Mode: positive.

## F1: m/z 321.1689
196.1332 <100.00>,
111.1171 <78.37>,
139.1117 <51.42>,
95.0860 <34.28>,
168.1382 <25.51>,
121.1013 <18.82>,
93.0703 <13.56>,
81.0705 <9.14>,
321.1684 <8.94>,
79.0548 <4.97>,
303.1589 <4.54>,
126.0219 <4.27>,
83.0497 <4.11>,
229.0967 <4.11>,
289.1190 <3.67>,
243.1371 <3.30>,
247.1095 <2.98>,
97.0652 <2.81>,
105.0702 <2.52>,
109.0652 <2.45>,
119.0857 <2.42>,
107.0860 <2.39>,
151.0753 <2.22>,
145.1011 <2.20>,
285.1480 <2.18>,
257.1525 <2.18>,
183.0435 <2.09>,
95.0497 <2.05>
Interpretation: The ion is C18H25O5+. A better scan would help confirm this. Estimated probability 0.95. Eluted at 5.9 min.
Annotated peaks: 79.0548: C6H7+ | 81.0705: C6H9+ | 83.0497: C5H7O+ | 93.0703: C7H9+ | 95.0860: C7H11+ | 111.1171: C8H15+ | 139.1117: C9H15O+ (loss of C9H10O4) | 303.1589: C18H23O4+ (loss of H2O) | 321.1684: precursor

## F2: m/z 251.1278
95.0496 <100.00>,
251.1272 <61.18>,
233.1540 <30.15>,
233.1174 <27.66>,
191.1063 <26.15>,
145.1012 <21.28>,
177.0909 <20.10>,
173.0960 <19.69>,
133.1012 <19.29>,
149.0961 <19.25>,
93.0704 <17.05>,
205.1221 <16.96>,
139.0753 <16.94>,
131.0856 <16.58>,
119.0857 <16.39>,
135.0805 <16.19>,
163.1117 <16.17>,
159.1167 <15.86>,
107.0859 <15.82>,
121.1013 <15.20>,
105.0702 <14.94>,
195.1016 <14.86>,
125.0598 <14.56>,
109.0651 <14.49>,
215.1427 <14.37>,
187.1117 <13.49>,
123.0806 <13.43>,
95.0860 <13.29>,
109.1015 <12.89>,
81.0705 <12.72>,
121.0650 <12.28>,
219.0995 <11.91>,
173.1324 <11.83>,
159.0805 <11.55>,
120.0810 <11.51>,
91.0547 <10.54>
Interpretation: Precursor loses H2O to 233.1174, CH2O2 to 205.1221, C2H4O2 to 191.1063, C5H8O4 to 119.0857. Small ions: 173.1324 C13H17+, 163.1117 C11H15O+, 159.1167 C12H15+, 149.0961 C10H13O+, 125.0598 C7H9O2+, 121.0650 C8H9O+, 120.0810 C8H10N+, 119.0857 C9H11+, 109.1015 C8H13+, 109.0651 C7H9O+, 107.0859 C8H11+, 105.0702 C8H9+, 95.0860 C7H11+, 95.0496 C6H7O+, 93.0704 C7H9+, 91.0547 C7H7+. Eluted at 5.6 min.

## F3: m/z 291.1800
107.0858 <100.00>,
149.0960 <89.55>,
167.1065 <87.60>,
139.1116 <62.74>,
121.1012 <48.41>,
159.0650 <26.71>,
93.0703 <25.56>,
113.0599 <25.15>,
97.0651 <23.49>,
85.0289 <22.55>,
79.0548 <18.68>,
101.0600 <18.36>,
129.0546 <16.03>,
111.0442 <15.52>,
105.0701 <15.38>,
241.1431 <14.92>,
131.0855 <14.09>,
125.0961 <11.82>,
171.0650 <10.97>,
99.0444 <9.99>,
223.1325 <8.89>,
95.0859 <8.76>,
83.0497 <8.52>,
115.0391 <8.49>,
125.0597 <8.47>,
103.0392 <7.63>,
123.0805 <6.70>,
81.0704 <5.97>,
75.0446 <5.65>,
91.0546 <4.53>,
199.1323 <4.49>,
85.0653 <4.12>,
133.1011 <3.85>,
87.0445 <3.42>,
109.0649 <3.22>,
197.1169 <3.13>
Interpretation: Ion C14H27O6+, likely [M+H]+ of C14H26O6; structure open. Estimated probability 0.88. Eluted at 5.6 min.
Annotated peaks: 75.0446: C3H7O2+ | 79.0548: C6H7+ | 81.0704: C6H9+ | 83.0497: C5H7O+ | 85.0289: C4H5O2+ | 85.0653: C5H9O+ | 91.0546: C7H7+ | 93.0703: C7H9+ (loss of C7H18O6) | 95.0859: C7H11+ (loss of C7H16O6) | 97.0651: C6H9O+ (loss of C8H18O5) | 99.0444: C5H7O2+ (loss of C9H20O4) | 101.0600: C5H9O2+ (loss of C9H18O4) | 103.0392: C4H7O3+ (loss of C10H20O3) | 105.0701: C8H9+ (loss of C6H18O6) | 107.0858: C8H11+ (loss of C6H16O6) | 111.0442: C6H7O2+ (loss of C8H20O4) | 113.0599: C6H9O2+ (loss of C8H18O4) | 115.0391: C5H7O3+ (loss of C9H20O3) | 125.0597: C7H9O2+ (loss of C7H18O4) | 125.0961: C8H13O+ (loss of C6H14O5) | 129.0546: C6H9O3+ (loss of C8H18O3) | 139.1116: C9H15O+ (loss of C5H12O5) | 149.0960: C10H13O+ (loss of C4H14O5) | 159.0650: C7H11O4+ (loss of C7H16O2) | 199.1323: C11H19O3+ (loss of C3H8O3) | 223.1325: C13H19O3+ (loss of CH8O3) | 241.1431: C13H21O4+ (loss of CH6O2)

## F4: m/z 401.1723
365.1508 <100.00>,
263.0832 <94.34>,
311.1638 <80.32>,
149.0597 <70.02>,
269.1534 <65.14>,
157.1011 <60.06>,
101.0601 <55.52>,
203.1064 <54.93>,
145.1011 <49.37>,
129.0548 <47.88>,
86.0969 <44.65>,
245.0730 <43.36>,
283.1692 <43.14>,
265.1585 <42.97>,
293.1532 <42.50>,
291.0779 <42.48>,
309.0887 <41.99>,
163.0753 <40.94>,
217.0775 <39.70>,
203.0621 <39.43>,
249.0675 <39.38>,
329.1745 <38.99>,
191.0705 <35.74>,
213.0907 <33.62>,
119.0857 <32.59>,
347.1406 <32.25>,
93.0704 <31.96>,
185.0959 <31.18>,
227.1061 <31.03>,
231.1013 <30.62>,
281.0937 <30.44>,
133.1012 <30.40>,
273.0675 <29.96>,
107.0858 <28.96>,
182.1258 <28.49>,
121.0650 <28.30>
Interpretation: Precursor loses 2 H2O to 365.1508, 3 H2O to 347.1406. Small ions: 157.1011 C12H13+, 129.0548 C6H9O3+, 121.0650 C8H9O+, 119.0857 C9H11+, 107.0858 C8H11+, 101.0601 C5H9O2+, 93.0704 C7H9+, 86.0969 C5H12N+. Possible markers: 86.0969 (leucine or isoleucine immonium). Eluted at 5.9 min.

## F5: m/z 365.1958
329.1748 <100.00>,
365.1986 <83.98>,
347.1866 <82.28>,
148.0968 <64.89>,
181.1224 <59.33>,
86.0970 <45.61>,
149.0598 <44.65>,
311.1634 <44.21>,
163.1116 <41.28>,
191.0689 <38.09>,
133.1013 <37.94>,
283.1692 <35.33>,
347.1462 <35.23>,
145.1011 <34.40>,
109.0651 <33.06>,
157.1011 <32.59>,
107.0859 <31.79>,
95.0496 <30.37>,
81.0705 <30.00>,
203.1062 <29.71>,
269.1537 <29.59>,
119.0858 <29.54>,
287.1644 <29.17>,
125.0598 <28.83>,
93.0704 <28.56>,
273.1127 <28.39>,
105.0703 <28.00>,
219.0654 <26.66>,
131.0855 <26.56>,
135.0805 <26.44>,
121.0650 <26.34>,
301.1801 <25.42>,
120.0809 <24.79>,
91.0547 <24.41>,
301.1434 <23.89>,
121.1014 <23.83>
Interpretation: Precursor loses H2O to 347.1866, 2 H2O to 329.1748, CH2O2 + H2O to 301.1801. Small ions: 163.1116 C11H15O+, 157.1011 C12H13+, 148.0968 C6H14NO3+, 125.0598 C7H9O2+, 121.0650 C8H9O+, 120.0809 C8H10N+, 119.0858 C9H11+, 109.0651 C7H9O+, 107.0859 C8H11+, 105.0703 C8H9+, 95.0496 C6H7O+, 93.0704 C7H9+, 91.0547 C7H7+, 86.0970 C5H12N+. Possible markers: 120.0809 (phenylalanine immonium), 91.0547 (benzyl or tropylium), 86.0970 (leucine or isoleucine immonium). Eluted at 6.0 min.

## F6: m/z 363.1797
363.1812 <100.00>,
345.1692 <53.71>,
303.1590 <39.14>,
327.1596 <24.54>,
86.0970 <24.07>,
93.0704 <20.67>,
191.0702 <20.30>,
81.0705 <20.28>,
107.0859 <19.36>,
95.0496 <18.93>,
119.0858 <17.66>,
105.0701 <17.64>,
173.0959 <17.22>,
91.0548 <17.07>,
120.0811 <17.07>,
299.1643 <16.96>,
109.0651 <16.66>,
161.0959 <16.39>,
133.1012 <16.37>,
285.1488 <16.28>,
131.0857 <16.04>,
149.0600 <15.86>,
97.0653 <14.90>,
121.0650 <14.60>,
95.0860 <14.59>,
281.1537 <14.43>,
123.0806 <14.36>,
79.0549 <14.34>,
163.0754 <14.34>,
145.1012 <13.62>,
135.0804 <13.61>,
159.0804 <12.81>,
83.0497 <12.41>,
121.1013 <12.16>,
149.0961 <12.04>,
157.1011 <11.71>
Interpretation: Precursor loses H2O to 345.1692, 2 H2O to 327.1596, C2H4O2 to 303.1590, CH2O2 + H2O to 299.1643. Small ions: 157.1011 C12H13+, 149.0961 C10H13O+, 121.0650 C8H9O+, 120.0811 C8H10N+, 119.0858 C9H11+, 109.0651 C7H9O+, 107.0859 C8H11+, 105.0701 C8H9+, 97.0653 C6H9O+, 95.0860 C7H11+, 95.0496 C6H7O+, 93.0704 C7H9+, 91.0548 C7H7+, 86.0970 C5H12N+, 83.0497 C5H7O+. Possible markers: 120.0811 (phenylalanine immonium), 91.0548 (benzyl or tropylium), 86.0970 (leucine or isoleucine immonium). Eluted at 5.6 min.

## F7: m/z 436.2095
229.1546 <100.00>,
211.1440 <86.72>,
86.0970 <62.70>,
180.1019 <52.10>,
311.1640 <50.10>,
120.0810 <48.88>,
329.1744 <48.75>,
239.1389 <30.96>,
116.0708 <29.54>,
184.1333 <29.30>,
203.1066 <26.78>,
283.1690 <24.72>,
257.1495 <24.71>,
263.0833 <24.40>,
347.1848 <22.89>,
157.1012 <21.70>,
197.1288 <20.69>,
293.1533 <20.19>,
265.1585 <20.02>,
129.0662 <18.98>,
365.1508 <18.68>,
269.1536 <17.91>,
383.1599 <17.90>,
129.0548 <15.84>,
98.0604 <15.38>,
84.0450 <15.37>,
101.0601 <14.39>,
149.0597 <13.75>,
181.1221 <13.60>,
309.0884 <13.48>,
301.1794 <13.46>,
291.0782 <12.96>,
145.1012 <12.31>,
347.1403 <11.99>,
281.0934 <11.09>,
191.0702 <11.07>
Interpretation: Ion formula probably C20H35ClNO7+. Another ion of the same compound would help confirm this. Estimated probability 0.84. Eluted at 6.0 min.
Annotated peaks: 101.0601: C5H9O2+ | 129.0548: C6H9O3+ | 149.0597: C9H9O2+ | 157.1012: C12H13+ | 180.1019: C10H14NO2+ | 181.1221: C11H17O2+ | 184.1333: C10H18NO2+ | 191.0702: C11H11O3+ | 203.1066: C13H15O2+ | 265.1585: C16H24ClN+• | 269.1536: C18H21O2+ (loss of C2H14ClNO5) | 283.1690: C19H23O2+ (loss of CH12ClNO5) | 301.1794: C19H25O3+ (loss of CH10ClNO4) | 311.1640: C17H26ClNO2+• | 329.1744: C17H28ClNO3+• | 347.1403: C20H24ClO3+ (loss of H11NO4) | 365.1508: C20H26ClO4+ (loss of H9NO3)

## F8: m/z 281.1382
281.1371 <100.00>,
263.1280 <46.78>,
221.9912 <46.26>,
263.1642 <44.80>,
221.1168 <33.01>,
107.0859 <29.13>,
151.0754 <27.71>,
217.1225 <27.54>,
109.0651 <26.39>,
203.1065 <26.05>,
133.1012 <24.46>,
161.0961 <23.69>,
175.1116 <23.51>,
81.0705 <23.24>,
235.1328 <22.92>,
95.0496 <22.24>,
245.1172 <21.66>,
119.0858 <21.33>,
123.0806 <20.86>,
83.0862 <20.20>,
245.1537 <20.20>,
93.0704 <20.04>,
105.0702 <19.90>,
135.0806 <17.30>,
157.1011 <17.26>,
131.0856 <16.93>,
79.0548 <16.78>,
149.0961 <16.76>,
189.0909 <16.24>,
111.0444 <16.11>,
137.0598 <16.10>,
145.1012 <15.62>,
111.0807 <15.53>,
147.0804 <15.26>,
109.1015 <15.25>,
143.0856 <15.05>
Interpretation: Ion C15H21O5+, likely [M+H]+ of C15H20O5; structure open. Estimated probability 0.84. Eluted at 5.7 min.
Annotated peaks: 79.0548: C6H7+ | 81.0705: C6H9+ | 83.0862: C6H11+ (loss of C9H10O5) | 93.0704: C7H9+ (loss of C8H12O5) | 95.0496: C6H7O+ (loss of C9H14O4) | 105.0702: C8H9+ (loss of C7H12O5) | 107.0859: C8H11+ (loss of C7H10O5) | 109.0651: C7H9O+ (loss of C8H12O4) | 109.1015: C8H13+ (loss of C7H8O5) | 111.0444: C6H7O2+ (loss of C9H14O3) | 111.0807: C7H11O+ (loss of C8H10O4) | 119.0858: C9H11+ (loss of C6H10O5) | 137.0598: C8H9O2+ (loss of C7H12O3) | 143.0856: C11H11+ (loss of C4H10O5) | 147.0804: C10H11O+ (loss of C5H10O4) | 149.0961: C10H13O+ (loss of C5H8O4) | 151.0754: C9H11O2+ (loss of C6H10O3) | 157.1011: C12H13+ (loss of C3H8O5) | 161.0961: C11H13O+ (loss of C4H8O4) | 175.1116: C12H15O+ (loss of C3H6O4) | 189.0909: C12H13O2+ (loss of C3H8O3) | 203.1065: C13H15O2+ (loss of C2H6O3) | 217.1225: C14H17O2+ (loss of CH2O2 + H2O) | 221.1168: C13H17O3+ (loss of C2H4O2) | 235.1328: C14H19O3+ (loss of CH2O2) | 245.1172: C15H17O3+ (loss of 2 H2O) | 263.1280: C15H19O4+ (loss of H2O) | 281.1371: precursor

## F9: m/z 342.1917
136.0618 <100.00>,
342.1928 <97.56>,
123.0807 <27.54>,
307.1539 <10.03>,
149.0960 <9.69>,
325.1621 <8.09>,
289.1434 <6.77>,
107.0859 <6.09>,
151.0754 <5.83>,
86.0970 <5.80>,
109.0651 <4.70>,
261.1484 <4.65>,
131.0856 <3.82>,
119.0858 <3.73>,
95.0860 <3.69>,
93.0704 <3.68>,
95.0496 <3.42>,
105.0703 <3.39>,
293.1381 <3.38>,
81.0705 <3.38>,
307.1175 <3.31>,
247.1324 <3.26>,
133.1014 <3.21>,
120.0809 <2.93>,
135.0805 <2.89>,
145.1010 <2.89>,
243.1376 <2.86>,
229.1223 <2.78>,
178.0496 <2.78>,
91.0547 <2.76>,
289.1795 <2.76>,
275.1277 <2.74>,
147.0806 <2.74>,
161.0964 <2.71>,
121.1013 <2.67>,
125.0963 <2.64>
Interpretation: Precursor loses H2O + NH3 to 307.1539. Small ions: 149.0960 C10H13O+, 136.0618 C5H6N5+, 107.0859 C8H11+, 86.0970 C5H12N+. Possible markers: 136.0618 (protonated adenine). Eluted at 5.8 min.

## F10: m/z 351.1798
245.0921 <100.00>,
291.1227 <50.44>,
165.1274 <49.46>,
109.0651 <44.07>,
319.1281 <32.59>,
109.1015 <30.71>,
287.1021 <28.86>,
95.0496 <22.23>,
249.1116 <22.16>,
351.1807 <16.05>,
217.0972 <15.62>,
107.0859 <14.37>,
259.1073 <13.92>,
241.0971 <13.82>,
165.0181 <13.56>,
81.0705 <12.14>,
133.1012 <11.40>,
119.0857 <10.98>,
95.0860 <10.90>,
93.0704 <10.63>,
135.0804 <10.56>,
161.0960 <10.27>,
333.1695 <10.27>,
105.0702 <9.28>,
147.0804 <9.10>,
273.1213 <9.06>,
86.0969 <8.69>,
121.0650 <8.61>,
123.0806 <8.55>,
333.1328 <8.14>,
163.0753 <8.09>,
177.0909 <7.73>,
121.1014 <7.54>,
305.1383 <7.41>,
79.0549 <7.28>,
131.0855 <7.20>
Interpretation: Ion C19H27O6+, likely [M+H]+ of C19H26O6; structure open. Estimated probability 0.75. Eluted at 6.0 min.
Annotated peaks: 79.0549: C6H7+ | 81.0705: C6H9+ | 93.0704: C7H9+ | 95.0496: C6H7O+ | 95.0860: C7H11+ | 105.0702: C8H9+ | 107.0859: C8H11+ | 109.0651: C7H9O+ | 109.1015: C8H13+ | 119.0857: C9H11+ | 121.0650: C8H9O+ | 147.0804: C10H11O+ | 161.0960: C11H13O+ (loss of C8H14O5) | 163.0753: C10H11O2+ (loss of C9H16O4) | 165.0181: C8H5O4+ (loss of C11H22O2) | 165.1274: C11H17O+ (loss of C8H10O5) | 177.0909: C11H13O2+ (loss of C8H14O4) | 249.1116: C14H17O4+ (loss of C5H10O2) | 291.1227: C16H19O5+ (loss of C3H8O) | 305.1383: C17H21O5+ (loss of C2H6O) | 333.1695: C19H25O5+ (loss of H2O) | 351.1807: precursor

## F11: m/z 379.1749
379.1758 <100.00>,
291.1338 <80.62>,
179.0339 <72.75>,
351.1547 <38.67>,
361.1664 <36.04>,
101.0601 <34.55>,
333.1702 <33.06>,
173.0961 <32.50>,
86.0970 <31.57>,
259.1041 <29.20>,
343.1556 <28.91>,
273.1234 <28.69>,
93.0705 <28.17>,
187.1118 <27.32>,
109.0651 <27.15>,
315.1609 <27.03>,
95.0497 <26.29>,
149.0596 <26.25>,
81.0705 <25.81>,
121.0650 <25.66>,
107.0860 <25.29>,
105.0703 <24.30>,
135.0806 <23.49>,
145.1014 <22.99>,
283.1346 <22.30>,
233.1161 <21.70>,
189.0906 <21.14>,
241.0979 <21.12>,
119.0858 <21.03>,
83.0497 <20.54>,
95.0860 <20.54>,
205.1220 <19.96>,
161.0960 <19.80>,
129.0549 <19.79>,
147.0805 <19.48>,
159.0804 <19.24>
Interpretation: Precursor loses CH2O2 to 333.1702. Small ions: 129.0549 C6H9O3+, 121.0650 C8H9O+, 119.0858 C9H11+, 109.0651 C7H9O+, 107.0860 C8H11+, 105.0703 C8H9+, 101.0601 C5H9O2+, 95.0860 C7H11+, 95.0497 C6H7O+, 93.0705 C7H9+, 86.0970 C5H12N+, 83.0497 C5H7O+. Possible markers: 86.0970 (leucine or isoleucine immonium). Eluted at 6.0 min.

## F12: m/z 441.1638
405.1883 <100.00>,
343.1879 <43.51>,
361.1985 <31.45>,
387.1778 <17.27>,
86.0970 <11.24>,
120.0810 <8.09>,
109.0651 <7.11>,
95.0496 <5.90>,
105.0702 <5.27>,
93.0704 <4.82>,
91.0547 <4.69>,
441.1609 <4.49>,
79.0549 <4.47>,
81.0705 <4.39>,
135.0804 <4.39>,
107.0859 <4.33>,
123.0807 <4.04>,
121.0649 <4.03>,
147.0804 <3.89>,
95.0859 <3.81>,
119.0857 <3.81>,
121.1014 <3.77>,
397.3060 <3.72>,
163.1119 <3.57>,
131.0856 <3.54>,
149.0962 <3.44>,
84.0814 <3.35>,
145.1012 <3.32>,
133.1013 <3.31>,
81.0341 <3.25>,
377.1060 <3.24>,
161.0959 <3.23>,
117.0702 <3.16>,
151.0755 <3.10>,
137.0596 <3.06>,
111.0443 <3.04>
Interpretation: Precursor loses HCl to 405.1883, HPO3 to 361.1985, H3PO4 to 343.1879. Small ions: 120.0810 C8H10N+, 109.0651 C7H9O+, 105.0702 C8H9+, 95.0496 C6H7O+, 86.0970 C5H12N+. Eluted at 5.9 min.

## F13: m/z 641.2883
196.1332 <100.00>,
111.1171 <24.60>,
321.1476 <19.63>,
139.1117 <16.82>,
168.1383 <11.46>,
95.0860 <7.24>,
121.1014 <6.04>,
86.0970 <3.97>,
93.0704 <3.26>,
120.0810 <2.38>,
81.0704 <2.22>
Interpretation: Ion formula probably C26H49N4O10S2+. Estimated probability 0.61. Eluted at 5.8 min.
Annotated peaks: 95.0860: C7H11+ | 111.1171: C8H15+ | 139.1117: C9H15O+ | 168.1383: C10H18NO+ | 196.1332: C11H18NO2+
Candidates for C13H24N2O5S [2M+H]+, with the chance of each: CCCCCCC=CC(=O)NCC(=O)NCCS(=O)(=O)O (in silico), p=12% | other, p=88%

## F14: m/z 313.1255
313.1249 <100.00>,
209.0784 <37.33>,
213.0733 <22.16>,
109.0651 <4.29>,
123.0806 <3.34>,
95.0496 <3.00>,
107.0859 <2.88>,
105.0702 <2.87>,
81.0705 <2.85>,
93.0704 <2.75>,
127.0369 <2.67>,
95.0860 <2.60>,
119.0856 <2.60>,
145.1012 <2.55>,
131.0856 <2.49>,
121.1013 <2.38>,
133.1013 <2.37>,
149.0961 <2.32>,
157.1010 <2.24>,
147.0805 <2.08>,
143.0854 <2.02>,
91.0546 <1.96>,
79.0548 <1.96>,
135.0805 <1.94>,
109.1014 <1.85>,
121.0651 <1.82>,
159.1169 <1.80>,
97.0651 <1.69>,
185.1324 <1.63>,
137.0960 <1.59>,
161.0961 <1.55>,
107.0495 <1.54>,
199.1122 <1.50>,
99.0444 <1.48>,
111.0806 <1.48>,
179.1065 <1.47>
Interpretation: Ion C13H22NaO7+, likely [M+Na]+ of C13H22O7; structure open. Estimated probability 0.86. Eluted at 6.1 min.
Annotated peaks: 79.0548: C6H7+ | 81.0705: C6H9+ | 91.0546: C7H7+ | 93.0704: C7H9+ | 95.0496: C6H7O+ | 95.0860: C7H11+ | 97.0651: C6H9O+ | 105.0702: C8H9+ | 107.0495: C7H7O+ | 107.0859: C8H11+ | 109.0651: C7H9O+ | 109.1014: C8H13+ | 119.0856: C9H11+ (loss of C4H11NaO7) | 121.0651: C8H9O+ (loss of C5H13NaO6) | 127.0369: C4H8NaO3+ (loss of C9H14O4) | 137.0960: C9H13O+ (loss of C4H9NaO6) | 143.0854: C11H11+ (loss of C2H11NaO7) | 147.0805: C10H11O+ (loss of C3H11NaO6) | 149.0961: C10H13O+ (loss of C3H9NaO6) | 157.1010: C12H13+ (loss of CH9NaO7) | 159.1169: C12H15+ (loss of CH7NaO7) | 161.0961: C11H13O+ (loss of C2H9NaO6) | 209.0784: C9H14NaO4+ (loss of C4H8O3) | 213.0733: C8H14NaO5+ (loss of C5H8O2) | 313.1249: precursor
Candidates for C13H22O7 [M+Na]+, with the chance of each: COC(=O)CC(C)OC(=O)CC(C)OC(=O)CC(C)O, p=10% | other, p=90%

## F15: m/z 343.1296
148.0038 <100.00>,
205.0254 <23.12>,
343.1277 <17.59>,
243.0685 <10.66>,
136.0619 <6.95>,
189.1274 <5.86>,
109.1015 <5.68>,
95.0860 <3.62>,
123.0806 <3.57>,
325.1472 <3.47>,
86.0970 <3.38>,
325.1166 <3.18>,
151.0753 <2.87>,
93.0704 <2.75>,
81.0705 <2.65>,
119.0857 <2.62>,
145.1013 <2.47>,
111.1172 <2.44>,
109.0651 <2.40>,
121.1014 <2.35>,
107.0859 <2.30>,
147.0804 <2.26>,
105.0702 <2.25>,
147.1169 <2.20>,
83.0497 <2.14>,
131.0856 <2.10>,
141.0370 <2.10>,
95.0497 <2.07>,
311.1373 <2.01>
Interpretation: Ion formula probably C13H24N2NaO5S+. Estimated probability 0.59. Eluted at 5.8 min.
Annotated peaks: 109.1015: C8H13+ | 205.0254: C4H10N2NaO4S+ (loss of C9H14O) | 243.0685: C11H15O4S+ (loss of C2H9N2NaO) | 343.1277: precursor
Candidates for C13H24N2O5S [M+Na]+, with the chance of each: CCCCCCC=CC(=O)NCC(=O)NCCS(=O)(=O)O (in silico), p=11% | other, p=89%

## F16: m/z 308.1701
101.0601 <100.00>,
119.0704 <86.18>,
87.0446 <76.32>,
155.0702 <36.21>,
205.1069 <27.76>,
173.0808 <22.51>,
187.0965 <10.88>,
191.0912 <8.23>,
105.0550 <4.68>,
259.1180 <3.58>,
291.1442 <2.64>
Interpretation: Tentatively COC(=O)CC(C)OC(=O)CC(C)OC(=O)CC(C)O (C13H22O7, [M+NH4]+). Class: Carboxylic acids and derivatives. Estimated probability 0.51. Eluted at 6.1 min.
Annotated peaks: 87.0446: C4H7O2+ | 101.0601: C5H9O2+ | 105.0550: C4H9O3+ | 119.0704: C5H11O3+ (loss of C8H15NO4) | 155.0702: C8H11O3+ (loss of C5H15NO4) | 173.0808: C8H13O4+ (loss of C5H13NO3) | 187.0965: C9H15O4+ (loss of C4H11NO3) | 191.0912: C8H15O5+ (loss of C5H11NO2) | 205.1069: C9H17O5+ (loss of C4H9NO2)
Candidates for C13H22O7 [M+NH4]+, with the chance of each: COC(=O)CC(C)OC(=O)CC(C)OC(=O)CC(C)O, p=51% | other, p=49%

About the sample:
Source given for the study: environmental samples
MS platform: Q Exactive
Study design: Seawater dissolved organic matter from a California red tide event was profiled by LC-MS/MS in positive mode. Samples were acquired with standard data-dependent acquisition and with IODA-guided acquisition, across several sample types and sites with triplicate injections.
Method: IODA acquisition, positive mode
Material: seawater dissolved organic matter
Dataset: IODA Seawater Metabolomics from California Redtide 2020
